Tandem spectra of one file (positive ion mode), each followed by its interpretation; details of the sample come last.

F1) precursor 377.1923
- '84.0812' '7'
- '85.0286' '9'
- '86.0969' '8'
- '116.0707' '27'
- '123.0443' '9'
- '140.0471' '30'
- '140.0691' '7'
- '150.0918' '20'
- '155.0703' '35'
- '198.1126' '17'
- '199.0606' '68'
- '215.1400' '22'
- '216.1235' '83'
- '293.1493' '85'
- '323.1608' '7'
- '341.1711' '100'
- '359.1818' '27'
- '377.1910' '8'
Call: C16H29N2O8+; most likely C16H28N2O8 as [M+H]+. No structure assigned. Likely class: Carboxylic acids and derivatives. tR 41 s.
Peak assignments: 377.1910: C16H29N2O8+ (precursor); 359.1818: C16H27N2O7+; 341.1711: C16H25N2O6+; 323.1608: C16H23N2O5+; 293.1493: C15H21N2O4+; 216.1235: C10H18NO4+; 215.1400: C10H19N2O3+; 199.0606: C9H11O5+; 198.1126: C10H16NO3+; 155.0703: C8H11O3+; 150.0918: C9H12NO+; 140.0471: C7H8O3+•; 123.0443: C7H7O2+; 116.0707: C5H10NO2+; 86.0969: C5H12N+; 85.0286: C4H5O2+; 84.0812: C5H10N+
Candidates for C16H28N2O8 [M+H]+, with the chance of each: CC(C)C(NCC(=O)C(O)C(O)C(O)CO)C(=O)N1CCCC1C(=O)O (in silico) (0.09); CC(C)C(NCC1(O)OC(CO)C(O)C1O)C(=O)N1CCCC1C(=O)O (in silico) (0.05); not listed (0.86)

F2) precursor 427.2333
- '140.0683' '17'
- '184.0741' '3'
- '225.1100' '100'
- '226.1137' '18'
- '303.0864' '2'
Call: Tentative composition C20H36NaO8+. tR 86 s.
Peak assignments: 225.1100: C10H18NaO4+

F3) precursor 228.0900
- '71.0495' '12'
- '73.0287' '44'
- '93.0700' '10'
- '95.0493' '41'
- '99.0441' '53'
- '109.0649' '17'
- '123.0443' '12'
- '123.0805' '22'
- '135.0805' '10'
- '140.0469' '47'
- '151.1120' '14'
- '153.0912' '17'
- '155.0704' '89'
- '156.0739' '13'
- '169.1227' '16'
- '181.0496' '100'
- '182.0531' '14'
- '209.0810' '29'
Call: Low-mass fragments fit 151.1120 C10H15O+, 135.0805 C9H11O+, 109.0649 C7H9O+, 95.0493 C6H7O+, 93.0700 C7H9+, 71.0495 C4H7O+. tR 116 s.

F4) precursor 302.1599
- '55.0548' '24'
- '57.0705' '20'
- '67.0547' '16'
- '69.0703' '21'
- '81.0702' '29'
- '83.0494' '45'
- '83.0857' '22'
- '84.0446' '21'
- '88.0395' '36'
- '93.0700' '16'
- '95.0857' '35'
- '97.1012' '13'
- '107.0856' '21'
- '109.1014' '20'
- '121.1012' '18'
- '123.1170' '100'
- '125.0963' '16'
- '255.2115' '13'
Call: Tentative composition C14H24NO6+. tR 295 s.
Peak assignments: 123.1170: C9H15+; 109.1014: C8H13+; 107.0856: C8H11+; 97.1012: C7H13+; 95.0857: C7H11+; 93.0700: C7H9+; 83.0857: C6H11+; 83.0494: C5H7O+; 81.0702: C6H9+; 69.0703: C5H9+; 67.0547: C5H7+; 57.0705: C4H9+; 55.0548: C4H7+

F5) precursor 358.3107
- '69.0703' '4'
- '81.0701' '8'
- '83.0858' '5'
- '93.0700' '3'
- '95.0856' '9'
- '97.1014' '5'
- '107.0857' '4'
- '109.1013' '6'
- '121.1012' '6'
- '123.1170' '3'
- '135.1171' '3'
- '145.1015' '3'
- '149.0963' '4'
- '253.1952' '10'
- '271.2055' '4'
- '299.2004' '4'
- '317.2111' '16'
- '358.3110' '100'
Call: Tentative composition C24H40NO+. Another ion of the same compound would help confirm this. tR 310 s.
Peak assignments: 358.3110: C24H40NO+ (precursor); 271.2055: C19H27O+; 149.0963: C10H13O+; 145.1015: C11H13+; 135.1171: C10H15+; 123.1170: C9H15+; 109.1013: C8H13+; 107.0857: C8H11+; 97.1014: C7H13+; 95.0856: C7H11+; 93.0700: C7H9+; 83.0858: C6H11+; 81.0701: C6H9+; 69.0703: C5H9+

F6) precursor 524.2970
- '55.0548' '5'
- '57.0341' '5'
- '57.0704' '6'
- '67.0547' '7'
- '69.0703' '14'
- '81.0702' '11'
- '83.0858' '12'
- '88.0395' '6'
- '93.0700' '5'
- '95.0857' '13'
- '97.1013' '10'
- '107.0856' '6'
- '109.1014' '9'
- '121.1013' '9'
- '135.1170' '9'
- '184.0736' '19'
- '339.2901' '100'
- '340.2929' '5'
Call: C24H47NO9P+; most likely C24H46NO9P as [M+H]+. No structure assigned. Likely class: Glycerophospholipids. tR 315 s.
Peak assignments: 339.2901: C21H39O3+; 184.0736: C5H15NO4P+; 135.1170: C10H15+; 109.1014: C8H13+; 107.0856: C8H11+; 97.1013: C7H13+; 95.0857: C7H11+; 93.0700: C7H9+; 88.0395: C3H6NO2+; 83.0858: C6H11+; 81.0702: C6H9+; 69.0703: C5H9+; 67.0547: C5H7+; 57.0704: C4H9+; 57.0341: C3H5O+; 55.0548: C4H7+

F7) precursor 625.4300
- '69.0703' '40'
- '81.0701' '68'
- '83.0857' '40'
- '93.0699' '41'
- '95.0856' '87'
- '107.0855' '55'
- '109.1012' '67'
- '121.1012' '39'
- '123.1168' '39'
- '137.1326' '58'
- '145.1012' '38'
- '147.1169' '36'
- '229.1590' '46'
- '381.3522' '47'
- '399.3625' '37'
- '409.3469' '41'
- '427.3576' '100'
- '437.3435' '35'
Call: C35H61O9+; most likely C35H60O9 as [M+H]+. No structure assigned. tR 336 s.
Peak assignments: 427.3576: C29H47O2+; 399.3625: C28H47O+; 381.3522: C28H45+; 229.1590: C16H21O+; 147.1169: C11H15+; 145.1012: C11H13+; 137.1326: C10H17+; 123.1168: C9H15+; 109.1012: C8H13+; 107.0855: C8H11+; 95.0856: C7H11+; 93.0699: C7H9+; 83.0857: C6H11+; 81.0701: C6H9+; 69.0703: C5H9+

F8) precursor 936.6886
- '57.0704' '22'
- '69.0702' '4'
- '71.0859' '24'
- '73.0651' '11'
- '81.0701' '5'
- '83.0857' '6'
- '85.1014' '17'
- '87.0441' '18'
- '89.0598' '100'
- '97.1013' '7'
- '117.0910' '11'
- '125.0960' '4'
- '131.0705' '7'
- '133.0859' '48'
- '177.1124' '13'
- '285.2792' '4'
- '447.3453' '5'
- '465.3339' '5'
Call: [M+NH4]+ of C46H94O17; a weak lead is CCCCCCCCCCCCCCOCCOCCOCCOCCOCCOCCOCCOCCOCCOCCOCCOCCOCCOCCOCCOCCO or something close to it. Likely class: Organooxygen compounds. tR 339 s.
Peak assignments: 447.3453: C28H47O4+; 177.1124: C8H17O4+; 131.0705: C6H11O3+; 117.0910: C6H13O2+; 97.1013: C7H13+; 89.0598: C4H9O2+; 87.0441: C4H7O2+; 85.1014: C6H13+; 83.0857: C6H11+; 81.0701: C6H9+; 73.0651: C4H9O+; 71.0859: C5H11+; 69.0702: C5H9+; 57.0704: C4H9+
Candidates for C46H94O17 [M+NH4]+, with the chance of each: CCCCCCCCCCCCCCOCCOCCOCCOCCOCCOCCOCCOCCOCCOCCOCCOCCOCCOCCOCCOCCO (0.41); not listed (0.59)

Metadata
Source: Homo sapiens
Acquired on: Q Exactive
Method: C18 positive ESI, Q Exactive
Clinical group: healthy
Material: vagina
Extract: ethanol-water (9:1)
Study: Amerindians UrbanizationGradient
